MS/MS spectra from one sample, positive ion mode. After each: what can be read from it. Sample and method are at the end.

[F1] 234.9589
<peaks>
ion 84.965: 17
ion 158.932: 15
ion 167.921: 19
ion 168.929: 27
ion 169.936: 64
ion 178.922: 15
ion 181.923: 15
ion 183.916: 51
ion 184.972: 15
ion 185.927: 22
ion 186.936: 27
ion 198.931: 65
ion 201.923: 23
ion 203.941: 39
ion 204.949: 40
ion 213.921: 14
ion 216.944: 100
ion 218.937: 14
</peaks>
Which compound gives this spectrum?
Reads as inorganic or metal-containing ion. Retention 0.1 min.

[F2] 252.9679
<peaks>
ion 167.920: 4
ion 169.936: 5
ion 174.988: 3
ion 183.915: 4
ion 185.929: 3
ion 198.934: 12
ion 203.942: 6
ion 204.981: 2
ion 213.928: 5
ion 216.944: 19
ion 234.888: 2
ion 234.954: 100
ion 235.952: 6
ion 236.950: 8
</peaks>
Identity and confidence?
Reads as inorganic or metal-containing ion. Retention 0.2 min.

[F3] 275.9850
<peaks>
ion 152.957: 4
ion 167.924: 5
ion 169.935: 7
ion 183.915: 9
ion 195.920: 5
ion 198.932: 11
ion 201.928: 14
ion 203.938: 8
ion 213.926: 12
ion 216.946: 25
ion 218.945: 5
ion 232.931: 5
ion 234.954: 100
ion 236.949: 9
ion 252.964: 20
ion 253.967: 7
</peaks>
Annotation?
Reads as inorganic or metal-containing ion. Retention 0.2 min.

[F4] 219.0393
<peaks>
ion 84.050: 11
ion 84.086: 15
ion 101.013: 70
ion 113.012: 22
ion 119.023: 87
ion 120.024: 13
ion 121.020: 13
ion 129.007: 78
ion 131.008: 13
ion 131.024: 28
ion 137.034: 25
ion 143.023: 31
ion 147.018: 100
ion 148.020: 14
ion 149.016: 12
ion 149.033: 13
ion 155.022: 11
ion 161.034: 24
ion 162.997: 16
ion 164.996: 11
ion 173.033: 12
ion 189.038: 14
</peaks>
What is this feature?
Neutral losses: CH2O2 to 173.033, CH2O2 + H2O to 155.022. Formula: undetermined. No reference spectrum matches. Retention 0.3 min.

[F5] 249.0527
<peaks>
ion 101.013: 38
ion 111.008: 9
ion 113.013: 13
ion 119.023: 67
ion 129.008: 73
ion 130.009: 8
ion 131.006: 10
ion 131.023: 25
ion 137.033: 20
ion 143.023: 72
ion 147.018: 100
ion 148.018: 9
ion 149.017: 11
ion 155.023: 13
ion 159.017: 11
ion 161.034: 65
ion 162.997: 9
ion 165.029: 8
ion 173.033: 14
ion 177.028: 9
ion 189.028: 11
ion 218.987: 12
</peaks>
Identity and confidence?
Probably not a sample metabolite as such: calcium adduct ion, CaC11H14N2Cl+. Retention 0.3 min.

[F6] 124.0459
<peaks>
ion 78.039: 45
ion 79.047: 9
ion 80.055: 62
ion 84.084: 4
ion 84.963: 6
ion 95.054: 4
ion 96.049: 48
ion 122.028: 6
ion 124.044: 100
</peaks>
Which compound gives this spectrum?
Neutral losses: CO2 to 80.055, CH2O2 to 78.039. Formula: undetermined. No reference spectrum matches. Retention 0.4 min.

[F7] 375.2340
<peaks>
ion 72.087: 11
ion 84.086: 33
ion 86.101: 53
ion 129.106: 54
ion 130.053: 12
ion 130.090: 69
ion 132.107: 21
ion 136.078: 35 "C8H10NO+"
ion 141.106: 17
ion 147.117: 84 "C11H15+"
ion 156.106: 15
ion 165.059: 31
ion 173.133: 12 "C13H17+"
ion 175.123: 22 "C11H15N2+"
ion 182.084: 25
ion 183.115: 15 "C9H15N2O2+"
ion 184.100: 14
ion 200.140: 14
ion 201.126: 100 "C9H17N2O3+"
ion 260.199: 12
ion 262.140: 17
ion 375.232: 24 "precursor"
</peaks>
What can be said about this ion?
Best ion formula, uncertain: C21H31N2O4+. Retention 0.6 min.

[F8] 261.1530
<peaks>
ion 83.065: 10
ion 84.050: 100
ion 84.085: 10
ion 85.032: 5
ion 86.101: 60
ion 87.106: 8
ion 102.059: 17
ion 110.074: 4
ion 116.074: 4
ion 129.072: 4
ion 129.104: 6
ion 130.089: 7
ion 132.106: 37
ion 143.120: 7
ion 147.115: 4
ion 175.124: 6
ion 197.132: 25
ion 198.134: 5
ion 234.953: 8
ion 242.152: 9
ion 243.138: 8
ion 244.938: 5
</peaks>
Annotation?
Formula: undetermined. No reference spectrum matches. Retention 1.4 min.

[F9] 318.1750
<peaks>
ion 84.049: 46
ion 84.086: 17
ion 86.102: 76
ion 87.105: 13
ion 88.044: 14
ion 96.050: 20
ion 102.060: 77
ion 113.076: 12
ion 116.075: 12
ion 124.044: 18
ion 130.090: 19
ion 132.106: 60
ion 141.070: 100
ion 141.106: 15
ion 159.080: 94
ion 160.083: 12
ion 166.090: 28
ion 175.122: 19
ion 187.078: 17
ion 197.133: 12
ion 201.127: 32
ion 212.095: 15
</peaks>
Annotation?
Probably not a sample metabolite as such: calcium adduct ion, CaC17H28NO2+. Retention 2.4 min.

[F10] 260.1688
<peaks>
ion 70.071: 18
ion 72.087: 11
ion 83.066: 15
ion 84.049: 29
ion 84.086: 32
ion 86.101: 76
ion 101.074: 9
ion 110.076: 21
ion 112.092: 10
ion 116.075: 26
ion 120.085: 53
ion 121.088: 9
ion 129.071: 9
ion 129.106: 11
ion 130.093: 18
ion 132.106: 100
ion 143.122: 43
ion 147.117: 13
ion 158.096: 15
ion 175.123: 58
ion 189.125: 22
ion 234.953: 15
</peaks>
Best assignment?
Formula: undetermined. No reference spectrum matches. Retention 2.4 min.

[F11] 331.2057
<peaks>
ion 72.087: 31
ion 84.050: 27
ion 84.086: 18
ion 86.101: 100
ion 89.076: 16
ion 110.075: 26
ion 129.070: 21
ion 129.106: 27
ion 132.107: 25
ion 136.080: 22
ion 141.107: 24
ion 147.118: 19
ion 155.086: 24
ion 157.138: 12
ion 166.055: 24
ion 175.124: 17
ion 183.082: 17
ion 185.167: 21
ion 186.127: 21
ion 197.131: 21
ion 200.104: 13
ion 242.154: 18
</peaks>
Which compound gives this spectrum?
Formula: undetermined. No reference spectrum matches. Retention 2.5 min.

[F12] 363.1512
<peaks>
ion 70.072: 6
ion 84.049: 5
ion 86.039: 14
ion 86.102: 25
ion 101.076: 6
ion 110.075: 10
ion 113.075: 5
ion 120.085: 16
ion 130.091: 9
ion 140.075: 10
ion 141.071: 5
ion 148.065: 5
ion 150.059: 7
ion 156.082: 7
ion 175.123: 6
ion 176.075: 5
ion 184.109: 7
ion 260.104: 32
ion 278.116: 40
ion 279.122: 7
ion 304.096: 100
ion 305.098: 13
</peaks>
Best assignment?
Formula: undetermined. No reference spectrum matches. Retention 2.5 min.

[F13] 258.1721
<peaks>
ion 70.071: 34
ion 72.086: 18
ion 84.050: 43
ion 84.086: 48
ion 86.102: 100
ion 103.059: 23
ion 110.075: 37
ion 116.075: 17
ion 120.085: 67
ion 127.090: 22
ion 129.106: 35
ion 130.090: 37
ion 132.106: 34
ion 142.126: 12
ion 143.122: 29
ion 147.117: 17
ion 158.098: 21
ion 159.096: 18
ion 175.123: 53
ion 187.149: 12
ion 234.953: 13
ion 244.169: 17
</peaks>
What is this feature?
Formula: undetermined. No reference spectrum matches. Retention 2.5 min.

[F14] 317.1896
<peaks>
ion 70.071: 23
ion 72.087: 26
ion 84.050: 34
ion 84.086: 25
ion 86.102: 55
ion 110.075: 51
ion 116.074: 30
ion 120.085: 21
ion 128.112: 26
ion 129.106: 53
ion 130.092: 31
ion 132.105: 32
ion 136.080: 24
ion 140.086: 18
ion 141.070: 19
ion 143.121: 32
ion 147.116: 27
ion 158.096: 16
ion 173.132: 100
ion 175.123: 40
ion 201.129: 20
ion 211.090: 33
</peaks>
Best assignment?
Formula: undetermined. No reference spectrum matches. Retention 2.5 min.

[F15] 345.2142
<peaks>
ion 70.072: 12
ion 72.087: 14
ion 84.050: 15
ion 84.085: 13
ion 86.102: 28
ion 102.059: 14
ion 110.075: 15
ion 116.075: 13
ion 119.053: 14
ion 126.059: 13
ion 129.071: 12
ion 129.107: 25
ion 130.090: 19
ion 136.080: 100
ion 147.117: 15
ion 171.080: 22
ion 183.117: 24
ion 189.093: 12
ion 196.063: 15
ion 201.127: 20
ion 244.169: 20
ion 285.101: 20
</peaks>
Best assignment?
Formula: undetermined. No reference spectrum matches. Retention 2.6 min.

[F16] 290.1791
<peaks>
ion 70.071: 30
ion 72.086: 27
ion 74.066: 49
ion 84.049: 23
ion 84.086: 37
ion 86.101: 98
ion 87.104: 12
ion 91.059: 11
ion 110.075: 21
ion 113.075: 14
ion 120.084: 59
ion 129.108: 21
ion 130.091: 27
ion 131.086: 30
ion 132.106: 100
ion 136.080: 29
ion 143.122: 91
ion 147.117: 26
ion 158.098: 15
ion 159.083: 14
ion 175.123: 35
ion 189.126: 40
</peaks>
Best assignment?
Formula: undetermined. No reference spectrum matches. Retention 2.6 min.

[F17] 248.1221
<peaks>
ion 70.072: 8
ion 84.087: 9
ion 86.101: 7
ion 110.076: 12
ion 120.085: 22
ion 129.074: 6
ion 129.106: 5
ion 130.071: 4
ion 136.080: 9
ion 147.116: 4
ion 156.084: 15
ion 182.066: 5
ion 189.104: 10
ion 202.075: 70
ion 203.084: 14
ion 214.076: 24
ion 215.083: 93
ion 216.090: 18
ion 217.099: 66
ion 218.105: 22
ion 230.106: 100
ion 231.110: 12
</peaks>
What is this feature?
Reads as metal adduct ion. Retention 2.7 min.

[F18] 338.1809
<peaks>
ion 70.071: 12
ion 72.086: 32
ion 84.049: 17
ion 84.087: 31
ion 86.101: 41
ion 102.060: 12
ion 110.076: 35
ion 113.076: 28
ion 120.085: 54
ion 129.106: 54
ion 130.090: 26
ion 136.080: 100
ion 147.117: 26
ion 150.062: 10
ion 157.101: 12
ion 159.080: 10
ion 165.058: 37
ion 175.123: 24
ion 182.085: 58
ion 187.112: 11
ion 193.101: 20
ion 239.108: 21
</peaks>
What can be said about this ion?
Formula candidates: C18H28NO3S+ (48% of fragment height). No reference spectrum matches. Retention 2.8 min.

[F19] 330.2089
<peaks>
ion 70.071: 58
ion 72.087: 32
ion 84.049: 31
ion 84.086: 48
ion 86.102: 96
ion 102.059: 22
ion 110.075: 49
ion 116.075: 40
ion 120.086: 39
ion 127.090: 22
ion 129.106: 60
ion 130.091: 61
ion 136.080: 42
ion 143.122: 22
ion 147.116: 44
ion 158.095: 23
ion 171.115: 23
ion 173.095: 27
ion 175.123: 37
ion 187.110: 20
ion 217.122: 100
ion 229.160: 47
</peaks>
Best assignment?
Formula: undetermined. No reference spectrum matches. Retention 2.8 min.

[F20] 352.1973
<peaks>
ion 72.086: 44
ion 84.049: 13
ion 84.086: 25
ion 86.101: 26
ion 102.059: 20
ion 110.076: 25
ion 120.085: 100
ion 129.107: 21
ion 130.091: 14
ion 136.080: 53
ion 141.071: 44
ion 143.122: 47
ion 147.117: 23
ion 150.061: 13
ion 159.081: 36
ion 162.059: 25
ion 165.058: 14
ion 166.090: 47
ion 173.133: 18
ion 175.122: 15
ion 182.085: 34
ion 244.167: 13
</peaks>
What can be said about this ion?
Formula candidates: C19H30NO3S+ (59% of fragment height). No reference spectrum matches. Retention 2.8 min.

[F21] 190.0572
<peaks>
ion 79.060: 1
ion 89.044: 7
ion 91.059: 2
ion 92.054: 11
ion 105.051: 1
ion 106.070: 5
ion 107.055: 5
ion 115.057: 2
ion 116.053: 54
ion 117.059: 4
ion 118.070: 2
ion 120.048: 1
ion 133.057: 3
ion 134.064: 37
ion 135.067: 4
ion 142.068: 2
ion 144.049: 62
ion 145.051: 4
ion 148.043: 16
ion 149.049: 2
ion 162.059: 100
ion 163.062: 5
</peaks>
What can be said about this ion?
Probably not a sample metabolite as such: aluminium adduct ion, AlC10H11O2+. Retention 2.8 min.

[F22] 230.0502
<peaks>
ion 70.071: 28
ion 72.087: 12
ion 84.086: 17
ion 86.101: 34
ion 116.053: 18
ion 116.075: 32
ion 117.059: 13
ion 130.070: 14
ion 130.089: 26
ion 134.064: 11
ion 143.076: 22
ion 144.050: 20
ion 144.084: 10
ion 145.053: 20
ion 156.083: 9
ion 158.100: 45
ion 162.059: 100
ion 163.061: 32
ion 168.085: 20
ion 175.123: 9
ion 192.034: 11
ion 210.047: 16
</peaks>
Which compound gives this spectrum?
Neutral losses: C3H2O3 to 144.050. Formula: undetermined. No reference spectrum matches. Retention 2.8 min.

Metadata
Organism or sample type: Mus musculus
Instrument: impact
Preparation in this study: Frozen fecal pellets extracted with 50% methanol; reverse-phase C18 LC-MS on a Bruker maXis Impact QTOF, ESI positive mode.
This injection: extract: 50% methanol; treatment: uninfected control; infection phase: post; latitude and longitude as deposited: 32.84 N, 117.26 W; health: healthy; time: day 24 post-infection; method: LC-MS C18 positive ESI, maXis Impact; material: feces
Keywords: Chagas, fecal, Trypanosoma cruzi
